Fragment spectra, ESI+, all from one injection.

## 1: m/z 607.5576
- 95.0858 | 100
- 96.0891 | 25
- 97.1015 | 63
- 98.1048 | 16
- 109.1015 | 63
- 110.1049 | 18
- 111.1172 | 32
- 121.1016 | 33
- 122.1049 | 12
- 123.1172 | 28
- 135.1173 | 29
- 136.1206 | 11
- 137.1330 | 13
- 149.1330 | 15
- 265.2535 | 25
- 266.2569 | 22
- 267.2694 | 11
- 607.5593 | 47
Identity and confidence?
Small ions: 149.1330 C11H17+, 137.1330 C10H17+, 135.1173 C10H15+, 123.1172 C9H15+, 121.1016 C9H13+, 111.1172 C8H15+, 109.1015 C8H13+, 97.1015 C7H13+, 95.0858 C7H11+. Ranked ion formulas (unconfirmed): C41H71N2O+, score 0.18. Observed at 1135 s.

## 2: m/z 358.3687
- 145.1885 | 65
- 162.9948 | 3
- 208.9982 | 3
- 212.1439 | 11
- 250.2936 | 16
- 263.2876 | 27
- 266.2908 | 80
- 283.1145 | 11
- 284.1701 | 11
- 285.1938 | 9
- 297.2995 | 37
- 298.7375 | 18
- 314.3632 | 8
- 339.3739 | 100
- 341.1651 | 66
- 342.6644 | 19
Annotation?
Best ion formula, uncertain: C22H48NO2+. Observed at 1090 s.

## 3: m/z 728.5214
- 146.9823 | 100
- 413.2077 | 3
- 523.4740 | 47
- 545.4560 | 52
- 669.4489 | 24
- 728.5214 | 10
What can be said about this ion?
Ion C38H76NNaO8P+, likely [M+Na]+ of C38H76NO8P; structure open. Likely class: Glycerophospholipids. (p = 0.90). Observed at 1099 s.
Peaks:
- 728.5214 precursor
- 669.4489 C35H67NaO8P+ (loss of C3H9N)
- 523.4740 C33H63O4+
- 146.9823 C2H5NaO4P+

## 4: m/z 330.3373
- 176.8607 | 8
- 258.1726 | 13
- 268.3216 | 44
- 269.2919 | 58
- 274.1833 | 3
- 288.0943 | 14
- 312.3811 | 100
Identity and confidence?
Ion formula C20H44NO2+; adduct and structure open. This scan alone may not settle the call. Much of the strong signal is not assigned to this ion. Observed at 1088 s.

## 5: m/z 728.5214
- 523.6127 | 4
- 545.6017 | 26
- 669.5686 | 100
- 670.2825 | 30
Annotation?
Ion formula C38H76NNaO8P+; adduct and structure open. This scan alone may not settle the call. Much of the strong signal is not assigned to this ion. Observed at 1099 s.

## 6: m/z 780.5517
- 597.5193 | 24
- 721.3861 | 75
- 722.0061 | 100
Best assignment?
Ion formula C42H80NNaO8P+; adduct and structure open. This scan alone may not settle the call. Much of the strong signal is not assigned to this ion. Observed at 1133 s.

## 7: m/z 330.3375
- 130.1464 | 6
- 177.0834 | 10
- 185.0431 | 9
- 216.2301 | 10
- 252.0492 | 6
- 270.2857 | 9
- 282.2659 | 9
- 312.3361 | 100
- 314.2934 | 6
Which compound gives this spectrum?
Best ion formula, uncertain: C20H44NO2+. Much of the strong signal is not assigned to this ion. Observed at 1078 s.

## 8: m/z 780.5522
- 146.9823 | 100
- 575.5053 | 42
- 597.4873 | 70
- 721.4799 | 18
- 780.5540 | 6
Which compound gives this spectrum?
Ion C42H80NNaO8P+, likely [M+Na]+ of C42H80NO8P; structure open. (p = 0.83). Observed at 1147 s.
Peaks:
- 780.5540 precursor
- 721.4799 C39H71NaO8P+ (loss of C3H9N)
- 575.5053 C37H67O4+
- 146.9823 C2H5NaO4P+

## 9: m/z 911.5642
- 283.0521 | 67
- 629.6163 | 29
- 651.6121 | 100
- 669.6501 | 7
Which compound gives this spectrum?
Best ion formula, uncertain: C47H85NaO13P+. This scan alone may not settle the call. Observed at 1089 s.

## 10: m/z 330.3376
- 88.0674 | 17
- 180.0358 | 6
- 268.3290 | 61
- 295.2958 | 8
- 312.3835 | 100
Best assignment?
Best ion formula, uncertain: C20H44NO2+. Much of the strong signal is not assigned to this ion. Observed at 1069 s.

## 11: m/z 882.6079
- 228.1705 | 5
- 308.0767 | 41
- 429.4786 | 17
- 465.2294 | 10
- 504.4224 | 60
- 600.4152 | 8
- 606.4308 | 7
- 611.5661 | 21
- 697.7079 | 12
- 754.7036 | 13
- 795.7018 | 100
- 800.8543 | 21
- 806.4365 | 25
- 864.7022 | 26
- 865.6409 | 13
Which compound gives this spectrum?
Best ion formula, uncertain: C45H89NO13P+. Another ion of the same compound would help confirm this. Observed at 1127 s.

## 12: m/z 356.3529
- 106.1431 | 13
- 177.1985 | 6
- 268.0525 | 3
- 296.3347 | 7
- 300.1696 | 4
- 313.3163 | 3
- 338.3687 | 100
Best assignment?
Ion formula C22H46NO2+; adduct and structure open. Much of the strong signal is not assigned to this ion. Observed at 1083 s.

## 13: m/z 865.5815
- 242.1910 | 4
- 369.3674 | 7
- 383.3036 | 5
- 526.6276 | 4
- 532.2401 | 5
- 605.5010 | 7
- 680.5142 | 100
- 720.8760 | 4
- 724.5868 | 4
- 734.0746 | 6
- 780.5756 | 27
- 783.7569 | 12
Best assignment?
Probably PI 36:1, C45H85O13P, as [M+H]+. Another ion of the same compound would help confirm this. (p = 0.74). Observed at 1138 s.
Peaks:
- 780.5756 C45H80O10+•
- 680.5142 C40H73O6P+•
- 605.5010 C34H69O8+

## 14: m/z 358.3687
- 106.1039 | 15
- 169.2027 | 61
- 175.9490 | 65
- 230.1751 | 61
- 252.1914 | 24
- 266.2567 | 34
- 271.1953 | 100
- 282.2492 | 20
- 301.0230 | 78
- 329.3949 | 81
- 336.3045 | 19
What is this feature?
Best ion formula, uncertain: C22H48NO2+. Observed at 1081 s.

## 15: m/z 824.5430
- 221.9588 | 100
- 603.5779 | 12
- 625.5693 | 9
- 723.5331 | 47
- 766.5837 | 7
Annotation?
Ion formula C43H80NNaO10P+; adduct and structure open. This scan alone may not settle the call. Much of the strong signal is not assigned to this ion. Observed at 1067 s.

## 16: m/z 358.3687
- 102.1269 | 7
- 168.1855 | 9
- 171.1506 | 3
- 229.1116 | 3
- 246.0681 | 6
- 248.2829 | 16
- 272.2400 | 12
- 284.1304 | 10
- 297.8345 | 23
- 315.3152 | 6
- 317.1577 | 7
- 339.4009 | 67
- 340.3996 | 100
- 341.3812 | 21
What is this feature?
Best ion formula, uncertain: C22H48NO2+. Observed at 1072 s.

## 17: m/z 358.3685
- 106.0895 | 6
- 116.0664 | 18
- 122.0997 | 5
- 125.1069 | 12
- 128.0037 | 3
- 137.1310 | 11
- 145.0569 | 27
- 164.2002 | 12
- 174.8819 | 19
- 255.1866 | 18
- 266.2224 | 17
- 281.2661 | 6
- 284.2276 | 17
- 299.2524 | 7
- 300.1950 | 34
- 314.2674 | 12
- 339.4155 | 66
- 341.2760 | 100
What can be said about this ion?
Best ion formula, uncertain: C22H48NO2+. Much of the strong signal is not assigned to this ion. Observed at 1100 s.

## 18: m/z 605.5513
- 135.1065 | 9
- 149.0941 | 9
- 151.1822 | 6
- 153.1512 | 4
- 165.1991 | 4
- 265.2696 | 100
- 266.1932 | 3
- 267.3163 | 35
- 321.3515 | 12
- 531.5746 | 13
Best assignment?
Best ion formula, uncertain: C39H73O4+. This scan alone may not settle the call. Much of the strong signal is not assigned to this ion. Observed at 1141 s.

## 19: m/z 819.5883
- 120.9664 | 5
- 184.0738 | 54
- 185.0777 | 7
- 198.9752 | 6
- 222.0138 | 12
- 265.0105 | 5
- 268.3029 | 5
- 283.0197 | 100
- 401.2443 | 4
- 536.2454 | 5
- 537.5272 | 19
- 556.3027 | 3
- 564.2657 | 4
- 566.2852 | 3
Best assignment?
Ion formula C43H84N2O10P+; adduct and structure open. Another ion of the same compound would help confirm this. Observed at 1065 s.

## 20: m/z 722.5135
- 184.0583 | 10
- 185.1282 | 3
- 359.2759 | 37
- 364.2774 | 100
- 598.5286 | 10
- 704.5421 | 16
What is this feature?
Best ion formula, uncertain: C41H73NO7P+. Observed at 1148 s.

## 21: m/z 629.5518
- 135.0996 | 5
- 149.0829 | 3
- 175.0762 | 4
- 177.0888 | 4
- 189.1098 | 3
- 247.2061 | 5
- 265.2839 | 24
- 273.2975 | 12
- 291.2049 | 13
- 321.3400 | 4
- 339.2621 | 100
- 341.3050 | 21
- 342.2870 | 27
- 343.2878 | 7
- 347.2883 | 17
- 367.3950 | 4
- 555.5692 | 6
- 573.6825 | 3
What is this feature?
Ion formula C41H73O4+; adduct and structure open. This scan alone may not settle the call. Much of the strong signal is not assigned to this ion. Observed at 1068 s.

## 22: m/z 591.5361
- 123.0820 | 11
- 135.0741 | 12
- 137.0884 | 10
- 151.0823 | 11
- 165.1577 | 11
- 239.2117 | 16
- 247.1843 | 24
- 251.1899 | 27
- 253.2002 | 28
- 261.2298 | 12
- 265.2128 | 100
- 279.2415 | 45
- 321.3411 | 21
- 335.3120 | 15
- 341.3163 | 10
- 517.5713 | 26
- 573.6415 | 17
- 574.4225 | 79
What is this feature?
Best ion formula, uncertain: C38H71O4+. This scan alone may not settle the call. Much of the strong signal is not assigned to this ion. Observed at 1074 s.

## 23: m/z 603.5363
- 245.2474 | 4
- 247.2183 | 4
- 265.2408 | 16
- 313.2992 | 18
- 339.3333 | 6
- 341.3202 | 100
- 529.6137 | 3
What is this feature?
Best ion formula, uncertain: C39H71O4+. Observed at 1071 s.
Peaks:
- 341.3202 C25H41+

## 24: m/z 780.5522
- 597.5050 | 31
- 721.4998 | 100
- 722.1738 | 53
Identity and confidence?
Best ion formula, uncertain: C42H80NNaO8P+. Observed at 1148 s.

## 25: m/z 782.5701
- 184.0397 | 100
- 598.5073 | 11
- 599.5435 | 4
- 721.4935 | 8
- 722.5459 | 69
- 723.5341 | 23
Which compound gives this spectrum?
Probably PC 36:4, C44H80NO8P, as [M+H]+. (p = 0.75). Observed at 1131 s.
Peaks:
- 723.5341 C42H76O7P+ (loss of C2H5NO)
- 184.0397 C11H6NO2+

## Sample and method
Organism or sample type: Homo sapiens
Mass spectrometer: LTQ Orbitrap Velos
Time: 48 h
Treatment: viral protein M plasmid
Strain: HEK293T
Material: cells
Study: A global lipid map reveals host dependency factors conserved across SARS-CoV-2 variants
